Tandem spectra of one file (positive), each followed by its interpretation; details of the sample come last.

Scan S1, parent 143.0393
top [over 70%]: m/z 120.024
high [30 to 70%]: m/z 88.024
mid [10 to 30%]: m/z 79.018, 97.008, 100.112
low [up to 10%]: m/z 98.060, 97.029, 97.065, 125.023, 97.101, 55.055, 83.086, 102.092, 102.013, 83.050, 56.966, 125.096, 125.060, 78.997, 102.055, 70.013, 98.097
By mass alone: 98.060 C5H8NO+. No formula scored well. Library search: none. Retention 10.9 min.

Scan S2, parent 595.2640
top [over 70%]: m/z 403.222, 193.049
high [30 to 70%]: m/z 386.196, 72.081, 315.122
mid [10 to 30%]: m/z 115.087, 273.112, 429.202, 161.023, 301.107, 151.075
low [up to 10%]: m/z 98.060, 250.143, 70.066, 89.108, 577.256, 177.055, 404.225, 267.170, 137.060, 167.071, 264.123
Tentative composition C32H39N2O9+. Confidence 0.55. Retention 11.0 min.
Fragment ions: 70.066 = C4H8N+; 72.081 = C4H10N+; 89.108 = C4H13N2+; 98.060 = C5H8NO+; 115.087 = C5H11N2O+; 137.060 = C8H9O2+; 151.075 = C9H11O2+; 161.023 = C9H5O3+; 177.055 = C10H9O3+; 193.049 = C10H9O4+; 250.143 = C14H20NO3+; 267.170 = C14H23N2O3+; 273.112 = C16H17O4+; 301.107 = C17H17O5+; 315.122 = C18H19O5+; 386.196 = C22H28NO5+; 403.222 = C22H31N2O5+; 429.202 = C23H29N2O6+; 577.256 = C32H37N2O8+ (H2O lost)

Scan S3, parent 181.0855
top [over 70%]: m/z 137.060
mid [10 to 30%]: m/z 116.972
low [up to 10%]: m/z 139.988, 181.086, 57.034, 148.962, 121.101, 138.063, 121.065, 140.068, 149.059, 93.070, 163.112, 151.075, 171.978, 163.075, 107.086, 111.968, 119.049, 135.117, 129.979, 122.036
Ion C10H13O3+, likely [M+H]+ of C10H12O3; structure open. Class: Phenols. Confidence 0.90. Retention 10.9 min.
Chance of each structure for C10H12O3 [M+H]+: COc1cc(CCC=O)ccc1O, p=11%; something else, p=89%
Fragment ions: 137.060 = C8H9O2+ (C2H4O lost); 181.086 = C10H13O3+ precursor

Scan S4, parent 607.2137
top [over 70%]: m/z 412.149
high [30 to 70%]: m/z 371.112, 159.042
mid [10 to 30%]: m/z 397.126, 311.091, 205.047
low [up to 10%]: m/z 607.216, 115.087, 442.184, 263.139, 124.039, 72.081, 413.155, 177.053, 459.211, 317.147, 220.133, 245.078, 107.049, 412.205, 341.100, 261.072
Tentative composition C31H36NaO11+. Confidence 0.53. Retention 10.9 min.
Chance of each structure for C31H36O11 [M+Na]+: Hedyotol C, COc1cc(C(O)C(CO)Oc2c(OC)cc(C3OCC4C(c5ccc(O)c(OC)c5)OCC34)cc2OC)ccc1O, p=14%; buddlenol B, COc1cc(C(O)C(CO)Oc2c(OC)cc(C3Oc4c(OC)cc(C=CCO)cc4C3CO)cc2OC)ccc1O, p=7%; COc1cc(C2OCC3C(c4cc(OC)c(OC(CO)C(O)c5cccc(O)c5OC)c(OC)c4)OCC23)ccc1O, p=4%; something else, p=75%
Fragment ions: 159.042 = C8H8NaO2+; 205.047 = C9H10NaO4+; 311.091 = C18H15O5+; 371.112 = C20H19O7+; 397.126 = C20H22NaO7+; 412.149 = C21H25NaO7+•; 607.216 = C31H36NaO11+ precursor

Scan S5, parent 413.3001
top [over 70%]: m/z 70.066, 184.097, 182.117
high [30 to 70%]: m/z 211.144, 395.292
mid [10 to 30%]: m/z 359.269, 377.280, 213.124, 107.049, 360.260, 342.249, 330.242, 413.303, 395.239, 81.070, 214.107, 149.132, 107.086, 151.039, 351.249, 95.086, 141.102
Tentative composition C22H41N2O5+. Confidence 0.78. Retention 11.0 min.
Fragment ions: 70.066 = C4H8N+; 81.070 = C6H9+; 95.086 = C7H11+; 107.049 = C7H7O+; 107.086 = C8H11+; 141.102 = C7H13N2O+; 149.132 = C11H17+; 151.039 = C8H7O3+; 182.117 = C10H16NO2+; 184.097 = C9H14NO3+; 211.144 = C11H19N2O2+; 213.124 = C10H17N2O3+; 214.107 = C10H16NO4+; 359.269 = C22H35N2O2+ (3 H2O lost); 377.280 = C22H37N2O3+ (2 H2O lost); 395.292 = C22H39N2O4+ (H2O lost); 413.303 = C22H41N2O5+ precursor

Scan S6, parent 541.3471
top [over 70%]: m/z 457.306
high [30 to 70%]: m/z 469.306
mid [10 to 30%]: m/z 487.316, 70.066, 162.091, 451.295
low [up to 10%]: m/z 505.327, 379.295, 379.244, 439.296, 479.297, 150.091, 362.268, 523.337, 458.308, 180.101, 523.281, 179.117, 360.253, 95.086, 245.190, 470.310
Tentative composition C28H49N2O8+. Confidence 0.59. Retention 11.0 min.
Fragment ions: 70.066 = C4H8N+; 150.091 = C9H12NO+; 162.091 = C10H12NO+; 362.268 = C22H36NO3+; 379.244 = C17H35N2O7+; 379.295 = C22H39N2O3+; 439.296 = C27H39N2O3+; 451.295 = C28H39N2O3+ (H10O5 lost); 457.306 = C27H41N2O4+ (CH8O4 lost); 469.306 = C28H41N2O4+ (H8O4 lost); 487.316 = C28H43N2O5+ (3 H2O lost); 505.327 = C28H45N2O6+ (2 H2O lost); 523.337 = C28H47N2O7+ (H2O lost)

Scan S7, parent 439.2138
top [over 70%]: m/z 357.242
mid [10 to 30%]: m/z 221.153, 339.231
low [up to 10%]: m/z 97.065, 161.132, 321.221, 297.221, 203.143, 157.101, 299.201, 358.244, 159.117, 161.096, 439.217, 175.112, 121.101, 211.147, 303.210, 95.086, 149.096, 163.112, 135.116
Tentative composition C23H35O6S+. Confidence 0.53. Retention 11.0 min.
Fragment ions: 97.065 = C6H9O+; 161.132 = C12H17+; 221.153 = C14H21O2+; 297.221 = C21H29O+; 339.231 = C23H31O2+ (H4O4S lost); 357.242 = C23H33O3+ (H2O3S lost); 439.217 = C23H35O6S+ precursor

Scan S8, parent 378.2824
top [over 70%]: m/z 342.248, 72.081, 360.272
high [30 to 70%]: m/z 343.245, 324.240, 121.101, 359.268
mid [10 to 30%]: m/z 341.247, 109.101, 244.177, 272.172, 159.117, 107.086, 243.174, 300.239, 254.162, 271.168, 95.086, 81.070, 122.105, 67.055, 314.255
The ion is C22H37N2O3+. The selected precursor is its M+1 isotope peak. Retention 11.0 min.

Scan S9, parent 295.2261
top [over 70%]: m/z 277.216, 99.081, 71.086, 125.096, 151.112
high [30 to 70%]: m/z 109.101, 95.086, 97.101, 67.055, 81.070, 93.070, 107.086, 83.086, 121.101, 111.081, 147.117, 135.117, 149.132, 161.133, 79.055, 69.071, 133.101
Ion C18H31O3+, likely [M+H]+ of C18H30O3; structure open. Class: Fatty Acyls. Confidence 0.95. Retention 10.9 min.
Fragment ions: 67.055 = C5H7+; 69.071 = C5H9+; 71.086 = C5H11+; 79.055 = C6H7+; 81.070 = C6H9+; 83.086 = C6H11+; 93.070 = C7H9+; 95.086 = C7H11+; 97.101 = C7H13+; 99.081 = C6H11O+; 107.086 = C8H11+; 109.101 = C8H13+; 111.081 = C7H11O+; 121.101 = C9H13+; 125.096 = C8H13O+; 133.101 = C10H13+; 135.117 = C10H15+; 147.117 = C11H15+; 149.132 = C11H17+; 151.112 = C10H15O+; 161.133 = C12H17+; 277.216 = C18H29O2+ (H2O lost)

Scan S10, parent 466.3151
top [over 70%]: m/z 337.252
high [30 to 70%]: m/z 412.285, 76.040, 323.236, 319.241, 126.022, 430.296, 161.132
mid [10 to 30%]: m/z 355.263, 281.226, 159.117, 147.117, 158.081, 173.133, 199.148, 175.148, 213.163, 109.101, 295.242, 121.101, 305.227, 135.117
[M+H]+ of C26H43NO6; best candidate, uncertain: glycohyocholic acid, CC(CCC(=O)NCC(=O)O)C1CCC2C3C(O)C(O)C4CC(O)CCC4(C)C3CCC12C. Confidence 0.66. Retention 11.0 min.
Chance of each structure for C26H43NO6 [M+H]+: glycohyocholic acid, CC(CCC(=O)NCC(=O)O)C1CCC2C3C(O)C(O)C4CC(O)CCC4(C)C3CCC12C, p=66%; something else, p=34%
Fragment ions: 76.040 = C2H6NO2+; 109.101 = C8H13+; 121.101 = C9H13+; 135.117 = C10H15+; 147.117 = C11H15+; 158.081 = C7H12NO3+; 159.117 = C12H15+; 161.132 = C12H17+; 173.133 = C13H17+; 175.148 = C13H19+; 199.148 = C15H19+; 213.163 = C16H21+; 305.227 = C23H29+; 319.241 = C24H31+; 323.236 = C23H31O+; 337.252 = C24H33O+; 355.263 = C24H35O2+; 412.285 = C26H38NO3+ (3 H2O lost); 430.296 = C26H40NO4+ (2 H2O lost)

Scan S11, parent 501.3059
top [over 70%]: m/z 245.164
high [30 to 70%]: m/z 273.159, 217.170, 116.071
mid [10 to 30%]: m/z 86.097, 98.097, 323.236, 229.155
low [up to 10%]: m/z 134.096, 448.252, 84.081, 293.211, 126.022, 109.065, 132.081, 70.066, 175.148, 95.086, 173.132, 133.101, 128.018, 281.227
By mass alone: 134.096 C9H12N+, 116.071 C5H10NO2+, 98.097 C6H12N+, 86.097 C5H12N+, 84.081 C5H10N+. Ranked ion formulas (unconfirmed): C27H41N4O5+ (score 0.25, explains 90%). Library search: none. Retention 10.9 min.

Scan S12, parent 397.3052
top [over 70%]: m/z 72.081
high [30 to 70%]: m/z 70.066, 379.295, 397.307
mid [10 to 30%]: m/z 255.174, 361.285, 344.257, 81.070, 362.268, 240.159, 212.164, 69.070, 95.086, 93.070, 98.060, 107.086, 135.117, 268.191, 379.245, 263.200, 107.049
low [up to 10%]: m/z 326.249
Ion C22H41N2O4+, likely [M+H]+ of C22H40N2O4; structure open. Confidence 0.78. Retention 10.9 min.
Fragment ions: 69.070 = C5H9+; 70.066 = C4H8N+; 72.081 = C4H10N+; 81.070 = C6H9+; 93.070 = C7H9+; 95.086 = C7H11+; 98.060 = C5H8NO+; 107.049 = C7H7O+; 107.086 = C8H11+; 135.117 = C10H15+; 212.164 = C12H22NO2+; 240.159 = C13H22NO3+; 263.200 = C17H27O2+; 268.191 = C15H26NO3+; 344.257 = C22H34NO2+ (2 H2O + NH3 lost); 361.285 = C22H37N2O2+ (2 H2O lost); 362.268 = C22H36NO3+ (H2O + NH3 lost); 379.295 = C22H39N2O3+ (H2O lost); 397.307 = C22H41N2O4+ precursor

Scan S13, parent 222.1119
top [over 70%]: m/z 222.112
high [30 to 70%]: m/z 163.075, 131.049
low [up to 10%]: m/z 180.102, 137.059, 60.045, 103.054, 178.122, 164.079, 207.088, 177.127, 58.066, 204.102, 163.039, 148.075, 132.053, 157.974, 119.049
Tentatively N-[3-(4-hydroxy-3-methoxyphenyl)prop-2-enyl]acetamide, COc1cc(C=CCNC(C)=O)ccc1O or a related isomer (C12H15NO3, [M+H]+). Confidence 0.52. Retention 10.9 min.
Chance of each structure for C12H15NO3 [M+H]+: N-[3-(4-hydroxy-3-methoxyphenyl)prop-2-enyl]acetamide, COc1cc(C=CCNC(C)=O)ccc1O, p=39%; something else, p=61%
Fragment ions: 60.045 = C2H6NO+; 131.049 = C9H7O+ (C3H9NO2 lost); 137.059 = C8H9O2+ (C4H7NO lost); 163.075 = C10H11O2+ (C2H5NO lost); 180.102 = C10H14NO2+ (C2H2O lost); 222.112 = C12H16NO3+ precursor

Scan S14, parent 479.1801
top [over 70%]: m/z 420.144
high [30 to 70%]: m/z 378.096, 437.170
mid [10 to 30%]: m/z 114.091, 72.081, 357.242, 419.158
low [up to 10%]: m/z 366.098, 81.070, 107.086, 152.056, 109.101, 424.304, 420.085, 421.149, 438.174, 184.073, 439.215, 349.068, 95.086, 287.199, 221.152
Mass differences fit C2H2O to 437.170. Ranked ion formulas (unconfirmed): C26H27N2O7+ (score 0.57, explains 65%). If right, neutral C26H26N2O7, [M+H]+. Assuming C26H27N2O7+: main product ions: 437.170 C24H25N2O6+, 420.144 C24H22NO6+, 378.096 C21H16NO6+, 366.098 C20H16NO6+, 114.091 C6H12NO+, 72.081 C4H10N+. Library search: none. Retention 11.0 min.

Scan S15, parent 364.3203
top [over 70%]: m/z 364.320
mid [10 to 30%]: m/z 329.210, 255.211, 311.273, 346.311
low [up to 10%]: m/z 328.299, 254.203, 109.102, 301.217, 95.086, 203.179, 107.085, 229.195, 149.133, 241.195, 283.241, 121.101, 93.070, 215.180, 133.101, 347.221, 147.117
The ion is C23H42NO2+. Confidence 0.99. Retention 11.0 min.
Fragment ions: 93.070 = C7H9+; 95.086 = C7H11+; 107.085 = C8H11+; 109.102 = C8H13+; 121.101 = C9H13+; 133.101 = C10H13+; 147.117 = C11H15+; 149.133 = C11H17+; 203.179 = C15H23+; 283.241 = C21H31+ (C2H11NO2 lost); 311.273 = C23H35+ (2 H2O + NH3 lost); 328.299 = C23H38N+ (2 H2O lost); 346.311 = C23H40NO+ (H2O lost); 364.320 = C23H42NO2+ precursor

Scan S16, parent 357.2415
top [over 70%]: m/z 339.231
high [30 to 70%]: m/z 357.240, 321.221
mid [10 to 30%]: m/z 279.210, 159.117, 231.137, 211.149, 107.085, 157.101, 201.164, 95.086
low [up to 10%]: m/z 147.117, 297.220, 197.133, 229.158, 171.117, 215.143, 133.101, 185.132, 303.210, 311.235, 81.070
The ion is C23H33O3+. Retention 10.9 min.

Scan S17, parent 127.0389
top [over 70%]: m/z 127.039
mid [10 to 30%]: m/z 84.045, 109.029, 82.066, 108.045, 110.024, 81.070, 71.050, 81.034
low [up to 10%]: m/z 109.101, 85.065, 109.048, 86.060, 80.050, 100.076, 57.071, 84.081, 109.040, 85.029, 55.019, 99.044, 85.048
Mass differences fit H2O to 109.029, CO to 99.044, C2H2O to 85.029, CH2O2 to 81.034. By mass alone: 109.029 C6H5O2+, 99.044 C5H7O2+. No formula scored well. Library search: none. Retention 10.9 min.

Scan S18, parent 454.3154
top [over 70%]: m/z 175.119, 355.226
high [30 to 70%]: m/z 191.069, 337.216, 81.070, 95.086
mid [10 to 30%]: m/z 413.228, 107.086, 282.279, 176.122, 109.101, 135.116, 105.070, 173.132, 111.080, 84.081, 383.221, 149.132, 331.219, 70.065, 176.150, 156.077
Tentative composition C25H44NO6+. Confidence 0.55. Retention 11.0 min.
Fragment ions: 81.070 = C6H9+; 95.086 = C7H11+; 105.070 = C8H9+; 107.086 = C8H11+; 109.101 = C8H13+; 111.080 = C7H11O+; 135.116 = C10H15+; 149.132 = C11H17+; 173.132 = C13H17+; 191.069 = C11H11O3+; 282.279 = C18H36NO+; 337.216 = C23H29O2+; 355.226 = C23H31O3+ (C2H13NO3 lost)

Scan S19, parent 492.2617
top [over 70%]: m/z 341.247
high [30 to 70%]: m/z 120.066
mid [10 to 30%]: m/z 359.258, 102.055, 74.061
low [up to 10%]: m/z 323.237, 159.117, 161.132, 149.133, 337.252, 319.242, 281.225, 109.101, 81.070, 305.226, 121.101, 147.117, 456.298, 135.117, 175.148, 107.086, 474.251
By mass alone: 161.132 C12H17+, 159.117 C12H15+, 149.133 C11H17+, 120.066 C4H10NO3+, 102.055 C4H8NO2+. No formula scored well. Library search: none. Retention 11.0 min.

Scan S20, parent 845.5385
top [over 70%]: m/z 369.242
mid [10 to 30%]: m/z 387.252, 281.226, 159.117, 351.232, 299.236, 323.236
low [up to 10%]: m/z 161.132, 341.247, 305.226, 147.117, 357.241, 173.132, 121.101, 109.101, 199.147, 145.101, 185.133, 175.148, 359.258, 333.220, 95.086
Tentative composition C48H77O12+. Confidence 0.89. Retention 11.1 min.
Fragment ions: 109.101 = C8H13+; 121.101 = C9H13+; 147.117 = C11H15+; 159.117 = C12H15+; 161.132 = C12H17+; 173.132 = C13H17+; 199.147 = C15H19+; 281.226 = C21H29+; 299.236 = C21H31O+; 305.226 = C23H29+; 323.236 = C23H31O+; 341.247 = C23H33O2+; 351.232 = C24H31O2+; 357.241 = C23H33O3+; 369.242 = C24H33O3+; 387.252 = C24H35O4+

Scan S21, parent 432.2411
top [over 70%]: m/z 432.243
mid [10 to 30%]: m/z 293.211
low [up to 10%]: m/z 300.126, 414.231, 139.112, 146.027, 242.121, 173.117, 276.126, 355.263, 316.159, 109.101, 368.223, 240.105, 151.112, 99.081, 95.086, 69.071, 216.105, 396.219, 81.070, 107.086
Ion C21H38NO6S+, likely [M+H]+ of C21H37NO6S; structure open. Confidence 0.80. Retention 10.9 min.
Fragment ions: 69.071 = C5H9+; 81.070 = C6H9+; 95.086 = C7H11+; 99.081 = C6H11O+; 107.086 = C8H11+; 109.101 = C8H13+; 139.112 = C9H15O+; 146.027 = C5H8NO2S+; 151.112 = C10H15O+; 173.117 = C9H17O3+; 216.105 = C10H18NO2S+; 240.105 = C12H18NO2S+; 242.121 = C12H20NO2S+; 276.126 = C12H22NO4S+; 293.211 = C18H29O3+; 300.126 = C14H22NO4S+; 316.159 = C15H26NO4S+; 396.219 = C21H34NO4S+ (2 H2O lost); 414.231 = C21H36NO5S+ (H2O lost); 432.243 = C21H38NO6S+ precursor

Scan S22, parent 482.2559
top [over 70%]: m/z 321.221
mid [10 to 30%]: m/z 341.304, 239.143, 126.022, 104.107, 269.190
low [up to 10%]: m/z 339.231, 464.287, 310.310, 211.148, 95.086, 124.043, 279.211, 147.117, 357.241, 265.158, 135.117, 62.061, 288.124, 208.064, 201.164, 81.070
Ranked ion formulas (unconfirmed): C25H40NO6S+ (score 0.65, explains 78%). Assuming C25H40NO6S+: peaks explained: 339.231 C23H31O2+, 321.221 C23H29O+, 279.211 C21H27+, 269.190 C19H25O+, 239.143 C17H19O+, 211.148 C16H19+, 147.117 C11H15+, 126.022 C2H8NO3S+, 124.043 C3H10NO2S+, 104.107 C5H14NO+, 95.086 C7H11+. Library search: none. Retention 11.0 min.

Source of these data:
Source: Mus musculus
Study design: Study of the effect of hyperoside (hyperin) on lipid metabolism in high-fat diet fed mice, using a multi-omics strategy including metabolomics, transcriptomics and gut flora analysis.
Sample: treatment: high-fat diet
Dataset: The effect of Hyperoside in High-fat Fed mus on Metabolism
